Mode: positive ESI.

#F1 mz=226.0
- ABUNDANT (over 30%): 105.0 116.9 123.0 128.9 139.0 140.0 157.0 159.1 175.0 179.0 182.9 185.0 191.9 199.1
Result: Reads as inorganic or metal-containing ion. (p = 0.65). Retention time: 224 s.

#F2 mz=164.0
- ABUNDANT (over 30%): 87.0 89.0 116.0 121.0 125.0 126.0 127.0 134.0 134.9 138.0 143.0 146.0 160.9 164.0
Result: Reads as inorganic or metal-containing ion. (p = 0.65). Retention time: 214 s.

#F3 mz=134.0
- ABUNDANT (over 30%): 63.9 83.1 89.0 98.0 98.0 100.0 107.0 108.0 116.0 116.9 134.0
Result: Reads as inorganic or metal-containing ion. (p = 0.65). Retention time: 222 s.

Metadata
Species named by the depositors: Bryozoan and Tunicates
Acquired on: maXis
Preparation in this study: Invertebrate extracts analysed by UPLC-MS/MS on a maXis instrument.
Study design: Extracts of bryozoan and tunicate invertebrates from a reef were profiled by UPLC-MS/MS for molecular networking.
This injection: method: UPLC-MS/MS, maXis; material: invertebrate extract (bryozoan or tunicate)
Data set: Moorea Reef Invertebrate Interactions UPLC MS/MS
